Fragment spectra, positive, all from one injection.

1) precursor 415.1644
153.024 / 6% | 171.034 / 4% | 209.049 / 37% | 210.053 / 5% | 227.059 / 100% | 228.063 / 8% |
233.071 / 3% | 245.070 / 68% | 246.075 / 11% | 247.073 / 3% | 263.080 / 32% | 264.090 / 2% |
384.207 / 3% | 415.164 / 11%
Likely calcium adduct ion: CaC18H31O8+. This scan alone may not settle the call. RT = 214 s

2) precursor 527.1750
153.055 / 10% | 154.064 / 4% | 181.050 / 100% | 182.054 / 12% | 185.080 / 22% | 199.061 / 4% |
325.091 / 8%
[M+H]+ of C24H30O13; a weak lead is COc1cc(C(=O)OCC2OC(Oc3cc(OC)c(OC)c(OC)c3)C(O)C(O)C2O)cc(OC)c1O or something close to it. Likely class: Tannins. RT = 223 s.
Candidates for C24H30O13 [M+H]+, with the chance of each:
- COc1cc(C(=O)OCC2OC(Oc3cc(OC)c(OC)c(OC)c3)C(O)C(O)C2O)cc(OC)c1O (0.12)
- COc1cc(OC)c(OC2OC(COC(=O)c3cc(OC)c(O)c(OC)c3)C(O)C(O)C2O)c(OC)c1 (in silico) (0.04)
- other (0.84)
Peaks:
- 153.055: C8H9O3+
- 181.050: C9H9O4+
- 185.080: C9H13O4+
- 199.061: C9H11O5+
- 325.091: C15H17O8+

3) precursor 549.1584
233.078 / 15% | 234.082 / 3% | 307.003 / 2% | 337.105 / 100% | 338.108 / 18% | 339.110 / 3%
[M+Na]+ of C24H30O13; a weak lead is COc1cc(C(=O)OCC2OC(Oc3cc(OC)c(OC)c(OC)c3)C(O)C(O)C2O)cc(OC)c1O or something close to it. Another ion of the same compound would help confirm this. RT = 224 s.
Peaks:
- 233.078: C11H14NaO4+
- 337.105: C18H18NaO5+

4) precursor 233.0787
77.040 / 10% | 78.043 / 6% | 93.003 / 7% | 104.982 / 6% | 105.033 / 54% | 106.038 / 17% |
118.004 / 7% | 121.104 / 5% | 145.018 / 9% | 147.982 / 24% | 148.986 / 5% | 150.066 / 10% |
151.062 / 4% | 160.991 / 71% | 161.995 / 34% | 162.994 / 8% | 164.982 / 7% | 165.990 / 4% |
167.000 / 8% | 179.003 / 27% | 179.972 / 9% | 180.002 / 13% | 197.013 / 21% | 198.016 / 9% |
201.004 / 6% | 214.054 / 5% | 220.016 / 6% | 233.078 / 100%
The ion is C11H14NaO4+. RT = 225 s

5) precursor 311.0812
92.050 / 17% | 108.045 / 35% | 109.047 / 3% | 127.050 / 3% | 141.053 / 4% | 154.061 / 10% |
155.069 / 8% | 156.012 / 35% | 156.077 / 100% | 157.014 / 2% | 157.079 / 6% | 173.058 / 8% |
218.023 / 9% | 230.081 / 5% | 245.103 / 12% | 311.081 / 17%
Likely Sulfadimethoxine, COc1cc(NS(=O)(=O)c2ccc(N)cc2)nc(OC)n1 (C12H14N4O4S, [M+H]+). RT = 233 s.
Candidates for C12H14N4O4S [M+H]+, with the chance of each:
- Sulfadimethoxine, COc1cc(NS(=O)(=O)c2ccc(N)cc2)nc(OC)n1 (0.79)
- sulphamoprine, COc1cc(OC)nc(NS(=O)(=O)c2ccc(N)cc2)n1 (0.09)
- Sulfadoxine, COc1ncnc(NS(=O)(=O)c2ccc(N)cc2)c1OC (0.05)
- other (0.07)
Peaks:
- 92.050: C6H6N+
- 108.045: C6H6NO+
- 154.061: C6H8N3O2+
- 156.012: C6H6NO2S+
- 156.077: C6H10N3O2+
- 218.023: C6H8N3O4S+ loss of C6H7N
- 245.103: C12H13N4O2+ loss of H2O2S
- 311.081: C12H15N4O4S+ (precursor)

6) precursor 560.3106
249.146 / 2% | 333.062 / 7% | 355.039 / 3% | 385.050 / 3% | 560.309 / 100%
Best ion formula, uncertain: C27H46NO11+. This scan alone may not settle the call. RT = 233 s

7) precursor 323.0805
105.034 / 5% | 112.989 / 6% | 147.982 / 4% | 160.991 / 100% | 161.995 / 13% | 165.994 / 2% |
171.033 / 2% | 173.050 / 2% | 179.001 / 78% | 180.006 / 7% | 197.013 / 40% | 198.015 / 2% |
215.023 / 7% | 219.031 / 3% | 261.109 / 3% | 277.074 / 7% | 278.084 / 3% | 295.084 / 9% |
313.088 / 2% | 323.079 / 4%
Reads as metal adduct ion. RT = 273 s

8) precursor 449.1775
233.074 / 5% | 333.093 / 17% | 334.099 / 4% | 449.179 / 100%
Best ion formula, uncertain: C21H30NaO9+. This scan alone may not settle the call. RT = 294 s.
Peaks:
- 333.093: C15H18NaO7+
- 449.179: C21H30NaO9+ (precursor)

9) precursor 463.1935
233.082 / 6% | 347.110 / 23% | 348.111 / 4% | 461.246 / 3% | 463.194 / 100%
Ion C22H32NaO9+, likely [M+Na]+ of C22H32O9; structure open. RT = 310 s.
Peaks:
- 233.082: C13H13O4+
- 347.110: C16H20NaO7+
- 463.194: C22H32NaO9+ (precursor)

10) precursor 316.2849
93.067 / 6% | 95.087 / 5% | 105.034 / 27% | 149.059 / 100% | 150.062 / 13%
Best ion formula, uncertain: C18H38NO3+. RT = 326 s

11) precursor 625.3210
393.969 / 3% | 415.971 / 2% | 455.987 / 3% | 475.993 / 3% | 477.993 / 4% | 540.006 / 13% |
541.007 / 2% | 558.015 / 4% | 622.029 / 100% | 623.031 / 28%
Best ion formula, uncertain: C30H50NaO12+. Another ion of the same compound would help confirm this. Much of the strong signal is not assigned to this ion. RT = 333 s

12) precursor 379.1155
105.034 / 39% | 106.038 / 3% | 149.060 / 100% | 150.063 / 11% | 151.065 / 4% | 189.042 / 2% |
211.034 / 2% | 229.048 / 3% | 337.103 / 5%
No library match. Candidate ion formulas, none certain: C14H23N2O8S+ (score 0.11, explains 100%). RT = 346 s

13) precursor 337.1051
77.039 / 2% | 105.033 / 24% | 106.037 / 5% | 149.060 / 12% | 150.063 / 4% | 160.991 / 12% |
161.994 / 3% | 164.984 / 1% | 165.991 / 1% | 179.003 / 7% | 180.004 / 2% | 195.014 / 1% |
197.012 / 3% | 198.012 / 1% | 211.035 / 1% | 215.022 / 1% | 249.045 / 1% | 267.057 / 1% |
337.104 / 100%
Likely Diethylene glycol dibenzoate, O=C(OCCOCCOC(=O)c1ccccc1)c1ccccc1 (C18H18O5, [M+Na]+). Likely class: Benzene and substituted derivatives. RT = 347 s.
Candidates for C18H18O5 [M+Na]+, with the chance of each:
- Diethylene glycol dibenzoate, O=C(OCCOCCOC(=O)c1ccccc1)c1ccccc1 (0.86)
- other (0.14)
Peaks:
- 77.039: C6H5+ phenyl
- 105.033: C7H5O+ benzoyl
- 149.060: C9H9O2+
- 337.104: C18H18NaO5+ (precursor)

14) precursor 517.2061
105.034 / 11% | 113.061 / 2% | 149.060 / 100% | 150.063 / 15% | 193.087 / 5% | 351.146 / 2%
Best ion formula, uncertain: C27H33O10+. This scan alone may not settle the call. RT = 370 s.
Candidates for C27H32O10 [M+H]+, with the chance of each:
- O=C(CCCC(=O)OCCOCCOC(=O)c1ccccc1)OCCOCCOC(=O)c1ccccc1 (in silico) (0.12)
- CC(C)(C(=O)OCCOCCOC(=O)c1ccccc1)C(=O)OCCOCCOC(=O)c1ccccc1 (in silico) (0.03)
- other (0.85)
Peaks:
- 105.034: C7H5O+
- 149.060: C9H9O2+
- 193.087: C11H13O3+

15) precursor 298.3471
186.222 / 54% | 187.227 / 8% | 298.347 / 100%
The ion is C20H44N+. This scan alone may not settle the call. RT = 375 s.
Peaks:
- 186.222: C12H28N+
- 298.347: C20H44N+ (precursor)

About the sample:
Source: Homo sapiens
MS platform: maXis
Material: rectal swab
Treatment: before probiotic supplement
Clinical group: pregnant
Method: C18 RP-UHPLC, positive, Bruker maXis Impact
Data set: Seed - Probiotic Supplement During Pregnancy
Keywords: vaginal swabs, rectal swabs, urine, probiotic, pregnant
